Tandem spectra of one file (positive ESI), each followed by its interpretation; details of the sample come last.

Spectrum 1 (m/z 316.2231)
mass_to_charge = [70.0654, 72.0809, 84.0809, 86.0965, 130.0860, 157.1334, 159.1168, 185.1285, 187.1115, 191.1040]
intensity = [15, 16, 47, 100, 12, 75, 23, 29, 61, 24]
label = ["C4H8N+", "C4H10N+", "C5H10N+", "C5H12N+", "C6H12NO2+ loss of C9H18N2O2", "C8H17N2O+ loss of C7H13NO3", "C12H15+ loss of C3H15N3O4", "C9H17N2O2+ loss of C6H13NO2", "C13H15O+ loss of C2H15N3O3", ""]
Call: Likely formula C15H29N3O4 ([M+H]+, ion C15H30N3O4+). A better scan would help confirm this. (p = 0.87). It comes off at 2.7 min.
Chance of each structure for C15H29N3O4 [M+H]+: 0.06 Ala-Ile-Ile, CCC(C)C(NC(=O)C(NC(=O)C(C)N)C(C)CC)C(=O)O; 0.05 Ala-Ile-Leu, CCC(C)C(NC(=O)C(C)N)C(=O)NC(CC(C)C)C(=O)O; 0.04 Ala-Leu-Ile, CCC(C)C(NC(=O)C(CC(C)C)NC(=O)C(C)N)C(=O)O; 0.03 Ala-Leu-Leu, CC(C)CC(NC(=O)C(CC(C)C)NC(=O)C(C)N)C(=O)O; 0.82 none of these

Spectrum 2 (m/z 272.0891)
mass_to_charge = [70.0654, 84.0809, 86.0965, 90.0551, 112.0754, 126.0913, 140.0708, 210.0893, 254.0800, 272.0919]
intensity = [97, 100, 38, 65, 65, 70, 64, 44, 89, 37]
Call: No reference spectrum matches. Tentative formulas, best first: C8H19NO7P+ 0.58; C13H15NNaO4+ 0.35. The first would be C8H18NO7P as [M+H]+. Under C8H19NO7P+: main product ions: 254.0800 C8H17NO6P+, 210.0893 C7H17NO4P+, 140.0708 C7H10NO2+, 126.0913 C7H12NO+, 112.0754 C6H10NO+, 90.0551 C3H8NO2+, 86.0965 C5H12N+, 84.0809 C5H10N+, 70.0654 C4H8N+. Neutral losses: H2O to 254.0800. It comes off at 2.9 min.

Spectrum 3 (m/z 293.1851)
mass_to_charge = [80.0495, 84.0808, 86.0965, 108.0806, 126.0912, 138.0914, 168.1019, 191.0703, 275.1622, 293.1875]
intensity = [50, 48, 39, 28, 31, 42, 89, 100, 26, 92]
label = ["C5H6N+", "C5H10N+", "C5H12N+", "C7H10N+ loss of C9H15NO3", "C7H12NO+ loss of C9H13NO2", "C8H12NO+ loss of C8H13NO2", "C9H14NO2+ loss of C7H11NO", "C11H11O3+ loss of C5H14N2", "", "precursor"]
Call: Best ion formula, uncertain: C16H25N2O3+. Possibly formed in the source. (p = 0.82). It comes off at 3.0 min.

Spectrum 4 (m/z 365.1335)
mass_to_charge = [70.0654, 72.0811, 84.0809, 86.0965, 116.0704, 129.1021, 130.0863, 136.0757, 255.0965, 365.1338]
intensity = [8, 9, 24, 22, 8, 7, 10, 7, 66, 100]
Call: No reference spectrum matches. Tentative formulas, best first: C17H21N2O7+ 0.82. The first would be C17H20N2O7 as [M+H]+. Under C17H21N2O7+: fragment formulas: 255.0965 C11H15N2O5+, 136.0757 C8H10NO+, 130.0863 C6H12NO2+, 129.1021 C6H13N2O+, 116.0704 C5H10NO2+, 86.0965 C5H12N+, 84.0809 C5H10N+, 72.0811 C4H10N+, 70.0654 C4H8N+. It comes off at 2.5 min.

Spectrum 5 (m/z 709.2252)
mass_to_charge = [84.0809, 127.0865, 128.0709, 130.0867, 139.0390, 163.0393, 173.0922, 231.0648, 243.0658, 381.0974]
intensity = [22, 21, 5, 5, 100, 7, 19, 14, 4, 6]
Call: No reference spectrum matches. Tentative formulas, best first: C21H46N2O22P+ 0.48. By mass alone: 173.0922 C7H13N2O3+, 139.0390 C7H7O3+, 84.0809 C5H10N+. Commonly read as 84.0809 (lysine or pipecolate immonium), though other structures fit. It comes off at 2.4 min.

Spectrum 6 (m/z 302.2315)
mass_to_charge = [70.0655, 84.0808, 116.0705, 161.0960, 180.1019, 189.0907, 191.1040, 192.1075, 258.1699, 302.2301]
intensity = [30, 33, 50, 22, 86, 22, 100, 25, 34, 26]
label = ["C4H8N+", "C5H10N+", "C5H10NO2+ loss of C11H22O2", "C11H13O+ loss of C5H19NO3", "", "", "", "", "C13H24NO4+ loss of C3H8", "precursor"]
Call: Best ion formula, uncertain: C16H32NO4+. The call may need more than this one scan. (p = 0.58). It comes off at 3.0 min.

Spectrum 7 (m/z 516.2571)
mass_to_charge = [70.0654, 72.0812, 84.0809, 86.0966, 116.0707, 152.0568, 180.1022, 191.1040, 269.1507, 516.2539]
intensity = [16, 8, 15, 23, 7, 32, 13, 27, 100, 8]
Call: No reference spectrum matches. No formula scored well. By mass alone: 116.0707 C5H10NO2+, 86.0966 C5H12N+, 84.0809 C5H10N+, 72.0812 C4H10N+, 70.0654 C4H8N+. Commonly read as 86.0966 (leucine or isoleucine immonium), 70.0654 (proline immonium), though other structures fit. It comes off at 3.1 min.

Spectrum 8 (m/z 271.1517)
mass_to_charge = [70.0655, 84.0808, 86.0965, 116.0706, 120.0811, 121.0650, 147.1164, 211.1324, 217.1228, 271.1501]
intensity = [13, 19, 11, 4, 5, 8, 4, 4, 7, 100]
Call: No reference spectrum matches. No formula scored well. By mass alone: 147.1164 C11H15+, 120.0811 C8H10N+, 86.0965 C5H12N+, 84.0808 C5H10N+, 70.0655 C4H8N+. Commonly read as 120.0811 (phenylalanine immonium), 86.0965 (leucine or isoleucine immonium), 84.0808 (lysine or pipecolate immonium), though other structures fit. It comes off at 2.8 min.

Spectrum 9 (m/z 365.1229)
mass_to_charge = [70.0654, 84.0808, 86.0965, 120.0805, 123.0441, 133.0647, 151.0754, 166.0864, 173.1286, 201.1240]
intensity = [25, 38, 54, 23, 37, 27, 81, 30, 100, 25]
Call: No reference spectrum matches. No formula scored well. By mass alone: 173.1286 C8H17N2O2+, 123.0441 C7H7O2+, 120.0805 C8H10N+, 86.0965 C5H12N+, 84.0808 C5H10N+, 70.0654 C4H8N+. Commonly read as 120.0805 (phenylalanine immonium), 86.0965 (leucine or isoleucine immonium), 84.0808 (lysine or pipecolate immonium), though other structures fit. It comes off at 3.0 min.

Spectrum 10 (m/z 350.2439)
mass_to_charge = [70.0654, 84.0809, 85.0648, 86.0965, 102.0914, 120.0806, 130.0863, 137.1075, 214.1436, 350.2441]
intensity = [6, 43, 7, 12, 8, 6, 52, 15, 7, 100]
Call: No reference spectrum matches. Tentative formulas, best first: C19H32N3O3+ 0.73. The first would be C19H31N3O3 as [M+H]+. Under C19H32N3O3+: fragment formulas: 214.1436 C11H20NO3+, 137.1075 C8H13N2+, 130.0863 C6H12NO2+, 120.0806 C8H10N+, 102.0914 C5H12NO+, 86.0965 C5H12N+, 85.0648 C5H9O+, 84.0809 C5H10N+, 70.0654 C4H8N+. It comes off at 2.8 min.

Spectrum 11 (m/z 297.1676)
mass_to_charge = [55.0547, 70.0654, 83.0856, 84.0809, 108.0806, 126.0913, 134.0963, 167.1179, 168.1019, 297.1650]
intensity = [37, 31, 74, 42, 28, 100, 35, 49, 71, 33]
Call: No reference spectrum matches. No formula scored well. By mass alone: 167.1179 C9H15N2O+, 134.0963 C9H12N+, 126.0913 C7H12NO+, 108.0806 C7H10N+, 84.0809 C5H10N+, 83.0856 C6H11+, 70.0654 C4H8N+, 55.0547 C4H7+. Commonly read as 84.0809 (lysine or pipecolate immonium), 70.0654 (proline immonium), though other structures fit. It comes off at 3.0 min.

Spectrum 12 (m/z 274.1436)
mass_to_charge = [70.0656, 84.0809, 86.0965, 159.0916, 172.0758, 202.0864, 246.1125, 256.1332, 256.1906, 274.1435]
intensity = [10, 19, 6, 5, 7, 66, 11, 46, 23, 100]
label = ["C4H8N+", "C5H10N+ loss of C11H10O3", "C5H12N+ loss of C11H8O3", "", "C11H10NO+ loss of C5H10O2", "C12H12NO2+ loss of C4H8O", "C14H16NO3+ loss of C2H4", "C16H18NO2+ loss of H2O", "", "precursor"]
Call: Likely formula C16H19NO3 ([M+H]+, ion C16H20NO3+). (p = 0.76). It comes off at 2.5 min.
Chance of each structure: 0.08 Edulinine, COc1c(CC(O)C(C)(C)O)c(=O)n(C)c2ccccc12 as [M+H-H2O]+; 0.07 Orijanone, COc1c(CC(=O)C(C)C)c(=O)n(C)c2ccccc12 as [M+H]+; 0.04 COc1c2c(nc3c(C)cccc13)OC(C(C)(C)O)C2 as [M+H]+ (in silico); 0.04 COc1c(CC2OC2(C)C)c(=O)n(C)c2ccccc12 as [M+H]+; 0.77 none of these

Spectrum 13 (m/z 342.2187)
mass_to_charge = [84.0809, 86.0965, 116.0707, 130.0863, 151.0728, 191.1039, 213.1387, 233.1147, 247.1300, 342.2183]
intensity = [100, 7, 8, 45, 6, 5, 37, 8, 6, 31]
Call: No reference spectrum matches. Tentative formulas, best first: C20H28N3O2+ 0.11. By mass alone: 130.0863 C6H12NO2+, 116.0707 C5H10NO2+, 86.0965 C5H12N+, 84.0809 C5H10N+. Commonly read as 84.0809 (lysine or pipecolate immonium), though other structures fit. It comes off at 2.5 min.

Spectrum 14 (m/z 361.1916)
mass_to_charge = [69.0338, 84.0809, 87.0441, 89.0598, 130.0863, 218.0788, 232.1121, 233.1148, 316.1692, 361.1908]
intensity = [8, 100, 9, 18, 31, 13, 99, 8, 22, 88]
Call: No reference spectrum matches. Tentative formulas, best first: C23H25N2O2+ 0.13. Neutral losses: CH3NO to 316.1692. By mass alone: 130.0863 C6H12NO2+, 89.0598 C4H9O2+, 87.0441 C4H7O2+, 84.0809 C5H10N+, 69.0338 C4H5O+. Commonly read as 89.0598 (polyethylene glycol unit), 84.0809 (lysine or pipecolate immonium), though other structures fit. It comes off at 3.2 min.

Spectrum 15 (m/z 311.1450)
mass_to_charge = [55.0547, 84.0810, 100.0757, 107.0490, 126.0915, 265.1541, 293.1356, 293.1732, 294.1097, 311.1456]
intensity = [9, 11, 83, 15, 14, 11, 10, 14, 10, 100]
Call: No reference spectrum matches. Tentative formulas, best first: C11H23N2O8+ 0.55. The first would be C11H22N2O8 as [M+H]+. Under C11H23N2O8+: fragments: 293.1356 C11H21N2O7+, 126.0915 C7H12NO+, 107.0490 C7H7O+, 100.0757 C5H10NO+, 84.0810 C5H10N+, 55.0547 C4H7+. Neutral losses: H2O to 293.1356. It comes off at 3.1 min.

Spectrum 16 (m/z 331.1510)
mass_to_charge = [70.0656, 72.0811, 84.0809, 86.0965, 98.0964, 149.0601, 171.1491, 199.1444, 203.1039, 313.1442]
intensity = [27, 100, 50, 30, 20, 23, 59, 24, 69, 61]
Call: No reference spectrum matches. No formula scored well. By mass alone: 98.0964 C6H12N+, 86.0965 C5H12N+, 84.0809 C5H10N+, 72.0811 C4H10N+, 70.0656 C4H8N+. Commonly read as 86.0965 (leucine or isoleucine immonium), 84.0809 (lysine or pipecolate immonium), 70.0656 (proline immonium), though other structures fit. It comes off at 2.5 min.

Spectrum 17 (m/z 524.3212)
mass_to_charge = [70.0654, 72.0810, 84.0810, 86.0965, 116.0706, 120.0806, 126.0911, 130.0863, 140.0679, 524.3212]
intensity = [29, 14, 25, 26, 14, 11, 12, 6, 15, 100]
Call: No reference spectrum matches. No formula scored well. By mass alone: 130.0863 C6H12NO2+, 120.0806 C8H10N+, 116.0706 C5H10NO2+, 86.0965 C5H12N+, 84.0810 C5H10N+, 72.0810 C4H10N+, 70.0654 C4H8N+. Commonly read as 120.0806 (phenylalanine immonium), 86.0965 (leucine or isoleucine immonium), 84.0810 (lysine or pipecolate immonium), though other structures fit. It comes off at 3.0 min.

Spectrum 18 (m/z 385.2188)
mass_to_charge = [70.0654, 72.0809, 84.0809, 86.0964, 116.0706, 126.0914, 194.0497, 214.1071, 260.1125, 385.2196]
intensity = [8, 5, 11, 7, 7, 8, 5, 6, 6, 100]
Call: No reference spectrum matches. No formula scored well. By mass alone: 126.0914 C7H12NO+, 116.0706 C5H10NO2+, 86.0964 C5H12N+, 84.0809 C5H10N+, 72.0809 C4H10N+, 70.0654 C4H8N+. Commonly read as 86.0964 (leucine or isoleucine immonium), 84.0809 (lysine or pipecolate immonium), 70.0654 (proline immonium), though other structures fit. It comes off at 3.1 min.

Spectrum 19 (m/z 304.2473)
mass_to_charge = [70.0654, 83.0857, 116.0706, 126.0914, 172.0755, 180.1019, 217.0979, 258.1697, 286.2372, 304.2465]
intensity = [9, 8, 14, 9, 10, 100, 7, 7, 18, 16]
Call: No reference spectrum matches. No formula scored well. Neutral losses: H2O to 286.2372. By mass alone: 116.0706 C5H10NO2+, 83.0857 C6H11+, 70.0654 C4H8N+. It comes off at 3.0 min.

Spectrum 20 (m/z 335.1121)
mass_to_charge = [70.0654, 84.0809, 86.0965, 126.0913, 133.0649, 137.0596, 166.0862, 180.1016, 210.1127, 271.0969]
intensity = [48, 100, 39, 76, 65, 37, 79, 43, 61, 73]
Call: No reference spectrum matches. Tentative formulas, best first: C9H25N2O7P2+ 0.10. Neutral losses: CH2O2 + H2O to 271.0969. By mass alone: 126.0913 C7H12NO+, 86.0965 C5H12N+, 84.0809 C5H10N+, 70.0654 C4H8N+. Commonly read as 86.0965 (leucine or isoleucine immonium), 84.0809 (lysine or pipecolate immonium), 70.0654 (proline immonium), though other structures fit. It comes off at 3.1 min.

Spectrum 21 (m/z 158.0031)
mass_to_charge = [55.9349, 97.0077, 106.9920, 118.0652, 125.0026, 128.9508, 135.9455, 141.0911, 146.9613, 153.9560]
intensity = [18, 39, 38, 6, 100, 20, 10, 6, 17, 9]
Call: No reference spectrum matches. No formula scored well. It comes off at 2.4 min.

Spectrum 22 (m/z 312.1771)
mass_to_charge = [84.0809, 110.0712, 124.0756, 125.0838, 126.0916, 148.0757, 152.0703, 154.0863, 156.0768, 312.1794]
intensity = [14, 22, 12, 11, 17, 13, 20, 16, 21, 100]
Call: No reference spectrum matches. Tentative formulas, best first: C12H22N7O3+ 0.37. By mass alone: 126.0916 C7H12NO+, 110.0712 C5H8N3+, 84.0809 C5H10N+. Commonly read as 110.0712 (histidine immonium), 84.0809 (lysine or pipecolate immonium), though other structures fit. It comes off at 3.0 min.

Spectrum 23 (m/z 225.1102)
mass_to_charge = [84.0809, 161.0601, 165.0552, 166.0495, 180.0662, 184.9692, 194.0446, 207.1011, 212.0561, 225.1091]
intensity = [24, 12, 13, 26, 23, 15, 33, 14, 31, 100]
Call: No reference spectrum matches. No formula scored well. By mass alone: 84.0809 C5H10N+. Commonly read as 84.0809 (lysine or pipecolate immonium), though other structures fit. It comes off at 2.5 min.

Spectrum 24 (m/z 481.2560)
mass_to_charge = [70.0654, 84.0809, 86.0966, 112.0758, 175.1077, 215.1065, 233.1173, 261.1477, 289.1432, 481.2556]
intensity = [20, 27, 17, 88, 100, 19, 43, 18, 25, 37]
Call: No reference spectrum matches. No formula scored well. By mass alone: 112.0758 C6H10NO+, 86.0966 C5H12N+, 84.0809 C5H10N+, 70.0654 C4H8N+. Commonly read as 86.0966 (leucine or isoleucine immonium), 84.0809 (lysine or pipecolate immonium), 70.0654 (proline immonium), though other structures fit. It comes off at 2.4 min.

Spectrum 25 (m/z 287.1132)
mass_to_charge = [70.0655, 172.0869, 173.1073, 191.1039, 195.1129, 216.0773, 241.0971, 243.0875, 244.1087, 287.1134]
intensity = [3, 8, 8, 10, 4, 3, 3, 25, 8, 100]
label = ["C4H8N+", "C10H10N3+ loss of C4H5NO3", "C11H13N2+ loss of C3H2N2O3", "", "", "C11H10N3O2+ loss of C3H5NO", "", "C12H11N4O2+ loss of C2H4O", "C13H14N3O2+ loss of HNCO", "precursor"]
Call: Tentatively 10-(2-hydroxyethyl)-7,8-dimethylbenzo[g]pteridine-2,4-dione, Cc1cc2nc3c(=O)[nH]c(=O)nc-3n(CCO)c2cc1C (C14H14N4O3, [M+H]+). (p = 0.62). It comes off at 2.7 min.
Chance of each structure for C14H14N4O3 [M+H]+: 0.62 10-(2-hydroxyethyl)-7,8-dimethylbenzo[g]pteridine-2,4-dione, Cc1cc2nc3c(=O)[nH]c(=O)nc-3n(CCO)c2cc1C; 0.38 none of these

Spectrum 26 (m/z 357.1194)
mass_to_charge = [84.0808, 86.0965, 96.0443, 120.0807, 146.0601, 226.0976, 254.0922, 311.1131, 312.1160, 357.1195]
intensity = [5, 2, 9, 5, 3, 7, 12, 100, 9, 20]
label = ["C5H10N+", "", "C5H6NO+", "C8H10N+", "", "C13H12N3O+ loss of C4H5NO4", "C14H12N3O2+ loss of C3H5NO3", "C16H15N4O3+ loss of CH2O2", "", "precursor"]
Call: Best ion formula, uncertain: C17H17N4O5+. (p = 0.51). It comes off at 3.0 min.

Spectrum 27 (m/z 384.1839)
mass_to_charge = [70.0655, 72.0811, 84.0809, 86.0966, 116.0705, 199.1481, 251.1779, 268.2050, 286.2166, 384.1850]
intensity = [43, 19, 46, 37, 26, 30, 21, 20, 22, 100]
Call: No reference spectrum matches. No formula scored well. By mass alone: 116.0705 C5H10NO2+, 86.0966 C5H12N+, 84.0809 C5H10N+, 72.0811 C4H10N+, 70.0655 C4H8N+. Commonly read as 86.0966 (leucine or isoleucine immonium), 84.0809 (lysine or pipecolate immonium), 70.0655 (proline immonium), though other structures fit. It comes off at 2.5 min.

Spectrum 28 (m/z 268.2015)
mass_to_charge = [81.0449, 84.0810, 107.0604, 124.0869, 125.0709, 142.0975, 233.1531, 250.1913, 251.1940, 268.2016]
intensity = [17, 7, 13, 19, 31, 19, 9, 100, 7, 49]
label = ["C4H5N2+ loss of C10H21NO2", "C5H10N+ loss of C9H16N2O2", "C6H7N2+ loss of C8H19NO2", "C6H10N3+ loss of C8H16O2", "C6H9N2O+ loss of C8H17NO", "C6H12N3O+ loss of C8H14O", "", "C14H24N3O+ loss of H2O", "", "precursor"]
Call: Tentatively CCCCCCCC(=O)NC(CO)Cc1cnc[nH]1 (C14H25N3O2, [M+H]+). (p = 0.58). It comes off at 3.0 min.
Chance of each structure for C14H25N3O2 [M+H]+: 0.58 CCCCCCCC(=O)NC(CO)Cc1cnc[nH]1; 0.42 none of these

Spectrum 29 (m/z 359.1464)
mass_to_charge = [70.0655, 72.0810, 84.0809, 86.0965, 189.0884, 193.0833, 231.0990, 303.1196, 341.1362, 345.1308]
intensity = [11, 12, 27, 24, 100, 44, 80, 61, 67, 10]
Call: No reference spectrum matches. No formula scored well. Neutral losses: H2O to 341.1362. By mass alone: 86.0965 C5H12N+, 84.0809 C5H10N+, 72.0810 C4H10N+, 70.0655 C4H8N+. Commonly read as 86.0965 (leucine or isoleucine immonium), 84.0809 (lysine or pipecolate immonium), though other structures fit. It comes off at 2.4 min.

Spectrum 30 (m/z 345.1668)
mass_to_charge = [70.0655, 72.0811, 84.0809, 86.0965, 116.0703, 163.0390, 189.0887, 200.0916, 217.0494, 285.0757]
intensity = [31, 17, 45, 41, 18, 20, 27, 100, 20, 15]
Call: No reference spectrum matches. Tentative formulas, best first: C15H25N2O7+ 0.13. By mass alone: 116.0703 C5H10NO2+, 86.0965 C5H12N+, 84.0809 C5H10N+, 72.0811 C4H10N+, 70.0655 C4H8N+. Commonly read as 86.0965 (leucine or isoleucine immonium), 84.0809 (lysine or pipecolate immonium), 70.0655 (proline immonium), though other structures fit. It comes off at 2.4 min.

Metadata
Organism: Homo sapiens
Instrument: Q Exactive
Treatment: stored dry (no buffer)
Method: C18 RP UHPLC positive, Q Exactive
Material: stool
Title: Neurogerm Core buffer-stored samples.
